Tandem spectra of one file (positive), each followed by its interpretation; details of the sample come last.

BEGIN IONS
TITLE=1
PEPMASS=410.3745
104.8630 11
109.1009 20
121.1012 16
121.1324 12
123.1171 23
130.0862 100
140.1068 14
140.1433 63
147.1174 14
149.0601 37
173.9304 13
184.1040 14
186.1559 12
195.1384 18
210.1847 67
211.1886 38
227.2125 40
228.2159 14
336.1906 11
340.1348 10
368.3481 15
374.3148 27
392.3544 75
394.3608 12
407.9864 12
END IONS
Small ions: 147.1174 C11H15+, 140.1433 C9H18N+, 140.1068 C8H14NO+, 130.0862 C6H12NO2+, 123.1171 C9H15+, 121.1012 C9H13+, 109.1009 C8H13+. No confident formula. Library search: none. Eluted at 18.5 min.

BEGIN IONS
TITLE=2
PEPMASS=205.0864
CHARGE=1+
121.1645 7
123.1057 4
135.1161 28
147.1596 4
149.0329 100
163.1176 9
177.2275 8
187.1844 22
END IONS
Ion formula probably C12H13O3+. This scan alone may not settle the call. Some main peaks are unassigned, so the spectrum may be mixed. Eluted at 18.6 min.

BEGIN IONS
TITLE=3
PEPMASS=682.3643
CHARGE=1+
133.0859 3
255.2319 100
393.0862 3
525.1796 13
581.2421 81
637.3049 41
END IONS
Formula candidates: C31H56NO15+, score 0.78. If C31H56NO15+: peaks explained: 637.3049 C29H49O15+, 581.2421 C25H41O15+, 525.1796 C21H33O15+, 255.2319 C16H31O2+. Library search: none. Eluted at 18.6 min.

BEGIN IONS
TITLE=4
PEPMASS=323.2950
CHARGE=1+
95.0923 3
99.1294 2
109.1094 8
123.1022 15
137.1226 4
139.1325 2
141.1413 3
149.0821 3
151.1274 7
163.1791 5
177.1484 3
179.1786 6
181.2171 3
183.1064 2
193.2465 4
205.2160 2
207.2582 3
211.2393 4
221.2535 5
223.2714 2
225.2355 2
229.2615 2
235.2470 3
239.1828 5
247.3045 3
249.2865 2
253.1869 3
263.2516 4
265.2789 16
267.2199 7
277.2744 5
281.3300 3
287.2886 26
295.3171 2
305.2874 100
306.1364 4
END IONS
Ion formula probably C21H39O2+. This scan alone may not settle the call. Eluted at 18.7 min.

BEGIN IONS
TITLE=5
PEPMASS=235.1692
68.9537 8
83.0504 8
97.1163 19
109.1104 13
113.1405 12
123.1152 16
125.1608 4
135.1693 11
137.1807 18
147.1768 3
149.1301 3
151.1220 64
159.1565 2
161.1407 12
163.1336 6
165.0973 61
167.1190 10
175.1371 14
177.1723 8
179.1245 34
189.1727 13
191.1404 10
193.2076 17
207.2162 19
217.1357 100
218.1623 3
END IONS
The ion is C15H23O2+. This scan alone may not settle the call. Some main peaks are unassigned, so the spectrum may be mixed. Eluted at 18.8 min.

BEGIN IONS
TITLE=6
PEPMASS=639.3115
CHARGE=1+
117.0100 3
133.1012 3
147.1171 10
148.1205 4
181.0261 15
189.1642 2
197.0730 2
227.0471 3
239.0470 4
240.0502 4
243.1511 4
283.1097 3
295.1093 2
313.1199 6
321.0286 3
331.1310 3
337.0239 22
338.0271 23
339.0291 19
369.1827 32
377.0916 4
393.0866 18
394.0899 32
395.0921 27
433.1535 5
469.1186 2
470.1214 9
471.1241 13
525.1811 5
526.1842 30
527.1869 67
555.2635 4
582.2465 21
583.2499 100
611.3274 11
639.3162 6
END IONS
Neutral losses: C4H8 to 583.2499. Small ions: 147.1171 C11H15+. No confident formula. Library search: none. Eluted at 19.0 min.

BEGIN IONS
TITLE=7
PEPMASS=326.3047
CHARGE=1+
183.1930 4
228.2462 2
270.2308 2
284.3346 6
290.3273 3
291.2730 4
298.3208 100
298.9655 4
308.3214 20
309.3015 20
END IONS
The ion is C20H40NO2+. Some main peaks are unassigned, so the spectrum may be mixed. Eluted at 19.0 min.

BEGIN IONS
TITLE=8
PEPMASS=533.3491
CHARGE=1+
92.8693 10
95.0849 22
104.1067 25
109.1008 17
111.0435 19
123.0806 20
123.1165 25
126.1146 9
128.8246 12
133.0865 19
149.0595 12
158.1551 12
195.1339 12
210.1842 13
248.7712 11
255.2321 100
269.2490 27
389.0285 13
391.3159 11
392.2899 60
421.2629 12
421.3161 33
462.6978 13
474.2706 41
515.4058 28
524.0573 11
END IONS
Small ions: 133.0865 C6H13O3+, 123.1165 C9H15+, 123.0806 C8H11O+, 109.1008 C8H13+, 104.1067 C5H14NO+, 95.0849 C7H11+. No confident formula. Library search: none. Eluted at 19.2 min.

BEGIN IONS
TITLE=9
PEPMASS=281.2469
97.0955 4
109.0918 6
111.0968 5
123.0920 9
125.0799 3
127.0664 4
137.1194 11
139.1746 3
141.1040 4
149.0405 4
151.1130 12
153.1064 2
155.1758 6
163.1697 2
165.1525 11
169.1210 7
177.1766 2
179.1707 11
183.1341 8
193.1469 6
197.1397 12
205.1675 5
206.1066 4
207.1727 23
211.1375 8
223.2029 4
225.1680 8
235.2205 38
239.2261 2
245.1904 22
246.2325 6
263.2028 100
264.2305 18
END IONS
Ion formula probably C18H33O2+. This scan alone may not settle the call. Some main peaks are unassigned, so the spectrum may be mixed. Eluted at 19.3 min.

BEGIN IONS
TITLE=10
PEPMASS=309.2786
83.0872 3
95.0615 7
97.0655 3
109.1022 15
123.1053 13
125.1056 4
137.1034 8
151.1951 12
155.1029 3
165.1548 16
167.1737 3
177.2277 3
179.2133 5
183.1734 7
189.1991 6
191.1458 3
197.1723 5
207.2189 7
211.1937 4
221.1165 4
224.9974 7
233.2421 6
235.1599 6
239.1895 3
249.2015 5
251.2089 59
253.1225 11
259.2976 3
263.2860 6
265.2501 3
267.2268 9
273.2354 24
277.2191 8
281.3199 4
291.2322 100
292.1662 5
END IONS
The ion is C20H37O2+. This scan alone may not settle the call. Some main peaks are unassigned, so the spectrum may be mixed. Eluted at 19.3 min.

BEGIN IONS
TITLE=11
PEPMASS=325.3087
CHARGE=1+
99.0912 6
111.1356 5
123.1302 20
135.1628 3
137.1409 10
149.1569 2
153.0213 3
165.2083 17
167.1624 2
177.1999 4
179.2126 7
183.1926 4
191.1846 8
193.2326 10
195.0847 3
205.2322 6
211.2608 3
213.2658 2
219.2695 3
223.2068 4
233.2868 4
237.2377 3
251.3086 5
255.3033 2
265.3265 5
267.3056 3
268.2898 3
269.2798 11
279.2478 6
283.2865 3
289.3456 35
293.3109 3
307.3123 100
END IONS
The ion is C21H41O2+. This scan alone may not settle the call. Some main peaks are unassigned, so the spectrum may be mixed. Eluted at 19.4 min.

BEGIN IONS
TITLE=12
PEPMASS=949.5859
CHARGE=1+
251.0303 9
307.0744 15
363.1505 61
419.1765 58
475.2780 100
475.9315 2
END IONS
Ion formula probably C56H87O8P2+. This scan alone may not settle the call. Confidence 0.74. Eluted at 19.5 min.
Chance of each structure for C28H43O4P [2M+H]+: bis(2,4-ditert-butylphenyl) hydrogen phosphate, CC(C)(C)c1ccc(OP(=O)(O)Oc2ccc(C(C)(C)C)cc2C(C)(C)C)c(C(C)(C)C)c1, p=0.29 | bis(2,6-ditert-butylphenyl) hydrogen phosphate, CC(C)(C)c1cccc(C(C)(C)C)c1OP(=O)(O)Oc1c(C(C)(C)C)cccc1C(C)(C)C, p=0.03 | none of these, p=0.68

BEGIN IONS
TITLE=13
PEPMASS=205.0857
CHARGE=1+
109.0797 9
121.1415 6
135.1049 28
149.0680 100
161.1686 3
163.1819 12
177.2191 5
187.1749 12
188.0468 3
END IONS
Ion formula probably C12H13O3+. This scan alone may not settle the call. Some main peaks are unassigned, so the spectrum may be mixed. Eluted at 19.6 min.

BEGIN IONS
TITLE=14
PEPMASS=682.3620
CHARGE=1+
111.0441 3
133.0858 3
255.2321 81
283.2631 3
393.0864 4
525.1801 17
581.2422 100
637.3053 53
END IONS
Neutral losses: C2H7N to 637.3053. Formula candidates: C31H56NO15+, score 0.75. If C31H56NO15+: fragment formulas: 637.3053 C29H49O15+, 581.2422 C25H41O15+, 525.1801 C21H33O15+, 255.2321 C16H31O2+. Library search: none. Eluted at 19.8 min.

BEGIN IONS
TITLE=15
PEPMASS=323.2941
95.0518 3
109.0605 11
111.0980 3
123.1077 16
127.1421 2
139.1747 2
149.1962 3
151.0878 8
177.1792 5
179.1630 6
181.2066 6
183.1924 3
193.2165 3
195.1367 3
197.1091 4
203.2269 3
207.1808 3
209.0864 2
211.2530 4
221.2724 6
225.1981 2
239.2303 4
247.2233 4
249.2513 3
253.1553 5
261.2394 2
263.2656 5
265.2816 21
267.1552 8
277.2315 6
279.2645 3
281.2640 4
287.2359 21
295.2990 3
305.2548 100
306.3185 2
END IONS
The ion is C21H39O2+. This scan alone may not settle the call. Some main peaks are unassigned, so the spectrum may be mixed. Eluted at 19.9 min.

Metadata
Species: Homo sapiens
MS platform: LTQ Orbitrap Velos
Run details: treatment: icMERS-CoV infection; time: 24 h; method: lipidomics, positive mode, HSS T3 column, LTQ Orbitrap Velos; extract: MPLEx chloroform phase (lipids); material: primary human microvascular endothelial cells
Study: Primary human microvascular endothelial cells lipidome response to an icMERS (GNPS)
